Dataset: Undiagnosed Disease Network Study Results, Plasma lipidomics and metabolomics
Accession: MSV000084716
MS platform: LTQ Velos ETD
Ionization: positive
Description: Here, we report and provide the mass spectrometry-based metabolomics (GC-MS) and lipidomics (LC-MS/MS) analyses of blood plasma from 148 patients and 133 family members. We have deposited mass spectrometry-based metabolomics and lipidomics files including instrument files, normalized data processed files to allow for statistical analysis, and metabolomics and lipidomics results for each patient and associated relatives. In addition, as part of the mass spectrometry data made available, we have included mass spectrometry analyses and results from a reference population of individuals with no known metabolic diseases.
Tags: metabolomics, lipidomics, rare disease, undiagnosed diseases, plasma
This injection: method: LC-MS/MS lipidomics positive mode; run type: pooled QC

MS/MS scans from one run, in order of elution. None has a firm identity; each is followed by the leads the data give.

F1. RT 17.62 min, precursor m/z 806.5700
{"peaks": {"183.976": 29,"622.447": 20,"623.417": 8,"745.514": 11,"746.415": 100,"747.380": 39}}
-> Tentative composition C46H81NO8P+. This scan alone may not settle the call. Much of the strong signal is not assigned to this ion.

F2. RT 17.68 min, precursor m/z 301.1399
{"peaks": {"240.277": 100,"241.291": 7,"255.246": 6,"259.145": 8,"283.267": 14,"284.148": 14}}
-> The ion is C16H22NaO4+. Another ion of the same compound would help confirm this.

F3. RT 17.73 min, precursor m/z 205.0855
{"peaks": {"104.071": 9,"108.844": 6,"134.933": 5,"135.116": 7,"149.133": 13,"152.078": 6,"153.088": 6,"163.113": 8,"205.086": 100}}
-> Tentative composition C12H13O3+. This scan alone may not settle the call.

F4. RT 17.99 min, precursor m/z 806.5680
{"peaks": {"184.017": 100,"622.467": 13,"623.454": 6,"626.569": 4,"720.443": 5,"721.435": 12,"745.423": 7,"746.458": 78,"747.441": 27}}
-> Tentative composition C46H81NO8P+. This scan alone may not settle the call. Much of the strong signal is not assigned to this ion.

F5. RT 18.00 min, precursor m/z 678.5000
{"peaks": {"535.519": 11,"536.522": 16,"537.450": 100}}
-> Likely inorganic or metal-containing ion. This scan alone may not settle the call. Confidence 0.75.

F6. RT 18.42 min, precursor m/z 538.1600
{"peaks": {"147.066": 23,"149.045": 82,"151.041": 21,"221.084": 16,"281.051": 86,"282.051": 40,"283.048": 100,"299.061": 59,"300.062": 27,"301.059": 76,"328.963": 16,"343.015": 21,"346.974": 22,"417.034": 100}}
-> Fragments with one fitting formula: 149.045 C5H9O5+, 147.066 C6H11O4+.

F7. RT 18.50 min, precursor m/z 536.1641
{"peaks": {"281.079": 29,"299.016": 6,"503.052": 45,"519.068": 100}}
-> Likely siloxane background ion. This scan alone may not settle the call. Confidence 0.93.

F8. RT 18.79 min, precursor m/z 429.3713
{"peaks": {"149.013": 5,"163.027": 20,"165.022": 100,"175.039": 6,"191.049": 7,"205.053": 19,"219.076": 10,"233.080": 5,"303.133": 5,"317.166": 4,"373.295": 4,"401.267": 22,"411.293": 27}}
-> The ion is C29H49O2+. This scan alone may not settle the call. Much of the strong signal is not assigned to this ion.

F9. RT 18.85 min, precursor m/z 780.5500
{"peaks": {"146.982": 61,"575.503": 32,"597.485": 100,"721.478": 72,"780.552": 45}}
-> Likely formula C42H80NO8P ([M+Na]+, ion C42H80NNaO8P+). Likely class: Glycerophospholipids. Confidence 0.83.
Peaks:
146.982 C2H5NaO4P+
575.503 C37H67O4+
721.478 C39H71NaO8P+
780.552 C42H80NNaO8P+ precursor

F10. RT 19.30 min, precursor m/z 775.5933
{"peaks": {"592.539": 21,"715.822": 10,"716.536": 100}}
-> Likely the lipid PC 34:2 (C42H80NO8P, [M+NH4]+). This scan alone may not settle the call. Confidence 0.76.

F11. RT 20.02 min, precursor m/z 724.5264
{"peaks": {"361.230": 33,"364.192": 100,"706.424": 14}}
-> Tentative composition C41H75NO7P+. This scan alone may not settle the call.

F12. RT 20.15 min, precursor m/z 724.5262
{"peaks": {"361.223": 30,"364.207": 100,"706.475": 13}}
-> Tentative composition C41H75NO7P+.

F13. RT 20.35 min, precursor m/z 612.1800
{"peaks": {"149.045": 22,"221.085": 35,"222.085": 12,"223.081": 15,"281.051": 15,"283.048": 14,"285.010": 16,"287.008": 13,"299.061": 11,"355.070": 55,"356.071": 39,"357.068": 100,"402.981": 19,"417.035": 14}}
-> Fragments with one fitting formula: 149.045 C5H9O5+.

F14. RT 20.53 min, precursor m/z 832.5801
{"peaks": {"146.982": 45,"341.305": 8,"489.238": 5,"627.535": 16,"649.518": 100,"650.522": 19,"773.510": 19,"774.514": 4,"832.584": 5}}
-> Tentatively the lipid PC 38:4 (C46H84NO8P, [M+Na]+). Confidence 0.50.
Peaks:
146.982 C2H5NaO4P+
341.305 C21H41O3+
489.238 C25H39NaO6P+
627.535 C41H71O4+
773.510 C43H75NaO8P+
832.584 C46H84NNaO8P+ precursor

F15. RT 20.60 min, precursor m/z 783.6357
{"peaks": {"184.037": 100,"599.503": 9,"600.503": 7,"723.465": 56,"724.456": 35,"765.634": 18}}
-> Tentative composition C45H88N2O6P+. This scan alone may not settle the call.

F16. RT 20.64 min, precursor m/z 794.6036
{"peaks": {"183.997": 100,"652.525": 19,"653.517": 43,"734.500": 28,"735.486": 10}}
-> Tentative composition C46H85NO7P+. This scan alone may not settle the call. Much of the strong signal is not assigned to this ion.

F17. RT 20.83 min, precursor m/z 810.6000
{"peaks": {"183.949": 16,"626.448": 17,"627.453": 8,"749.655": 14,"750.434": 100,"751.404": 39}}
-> Tentative composition C46H85NO8P+. Much of the strong signal is not assigned to this ion.

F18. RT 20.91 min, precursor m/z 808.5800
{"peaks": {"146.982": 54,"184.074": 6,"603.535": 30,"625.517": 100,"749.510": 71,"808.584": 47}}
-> Tentative composition C44H84NNaO8P+. Confidence 0.64.
Peaks:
146.982 C2H5NaO4P+
603.535 C39H71O4+
749.510 C41H75NaO8P+
808.584 C44H84NNaO8P+ precursor

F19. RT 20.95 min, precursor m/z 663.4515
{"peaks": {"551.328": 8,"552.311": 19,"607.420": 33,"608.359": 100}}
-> The ion is C42H64O4P+. This scan alone may not settle the call. Much of the strong signal is not assigned to this ion.

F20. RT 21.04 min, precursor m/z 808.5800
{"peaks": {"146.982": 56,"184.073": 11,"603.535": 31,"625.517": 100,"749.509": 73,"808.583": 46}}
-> Tentative composition C44H84NNaO8P+. Likely class: Glycerophospholipids. Confidence 0.64.
Peaks:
146.982 C2H5NaO4P+
603.535 C39H71O4+
749.509 C41H75NaO8P+
808.583 C44H84NNaO8P+ precursor

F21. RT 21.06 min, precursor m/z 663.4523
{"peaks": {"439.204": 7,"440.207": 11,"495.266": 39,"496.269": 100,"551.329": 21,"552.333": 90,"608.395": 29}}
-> [M+H]+ of C42H63O4P, probably Tris(2,4-di-tert-butylphenyl)phosphate, CC(C)(C)c1ccc(OP(=O)(Oc2ccc(C(C)(C)C)cc2C(C)(C)C)Oc2ccc(C(C)(C)C)cc2C(C)(C)C)c(C(C)(C)C)c1.

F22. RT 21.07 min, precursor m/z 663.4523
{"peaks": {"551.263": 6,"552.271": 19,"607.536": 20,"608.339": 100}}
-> The ion is C42H64O4P+. This scan alone may not settle the call. Much of the strong signal is not assigned to this ion.

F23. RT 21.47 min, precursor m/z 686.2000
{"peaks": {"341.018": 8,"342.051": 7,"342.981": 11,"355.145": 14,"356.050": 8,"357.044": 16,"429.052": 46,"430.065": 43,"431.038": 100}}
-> Likely siloxane background ion. This scan alone may not settle the call. Confidence 0.93.

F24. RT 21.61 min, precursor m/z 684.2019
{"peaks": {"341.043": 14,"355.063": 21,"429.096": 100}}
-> Likely siloxane background ion. This scan alone may not settle the call. Confidence 0.93.

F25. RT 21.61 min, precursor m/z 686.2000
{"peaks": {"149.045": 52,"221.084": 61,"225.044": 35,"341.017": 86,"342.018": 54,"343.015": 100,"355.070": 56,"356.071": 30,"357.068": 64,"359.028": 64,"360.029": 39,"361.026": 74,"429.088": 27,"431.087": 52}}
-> Fragments with one fitting formula: 149.045 C5H9O5+.

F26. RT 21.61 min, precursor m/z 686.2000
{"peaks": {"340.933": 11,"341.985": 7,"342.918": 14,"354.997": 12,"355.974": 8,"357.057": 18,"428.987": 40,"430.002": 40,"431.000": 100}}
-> Likely siloxane background ion. This scan alone may not settle the call. Confidence 0.93.

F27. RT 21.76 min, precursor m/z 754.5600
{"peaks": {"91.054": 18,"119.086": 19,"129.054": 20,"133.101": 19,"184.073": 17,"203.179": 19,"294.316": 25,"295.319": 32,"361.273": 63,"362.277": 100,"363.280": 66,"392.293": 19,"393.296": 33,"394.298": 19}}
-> Fragments with one fitting formula: 133.101 C10H13+, 129.054 C6H9O3+, 119.086 C9H11+, 91.054 C7H7+.

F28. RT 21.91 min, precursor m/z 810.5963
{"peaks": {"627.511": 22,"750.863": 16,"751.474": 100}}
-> Tentative composition C46H85NO8P+. This scan alone may not settle the call. Much of the strong signal is not assigned to this ion.

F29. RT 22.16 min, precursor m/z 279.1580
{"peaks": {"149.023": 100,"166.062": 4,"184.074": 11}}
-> Likely formula C16H22O4 ([M+H]+, ion C16H23O4+). Likely class: Benzene and substituted derivatives. Confidence 0.86.
Peaks:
149.023 C8H5O3+
184.074 C9H12O4+•
Chance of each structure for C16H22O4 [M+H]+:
Dibutyl phthalate, CCCCOC(=O)c1ccccc1C(=O)OCCCC, p=22%
Diisobutyl phthalate, CC(C)COC(=O)c1ccccc1C(=O)OCC(C)C, p=5%
Octyl hydrogen phthalate, CCCCCCCCOC(=O)c1ccccc1C(=O)O, p=4%
something else, p=69%
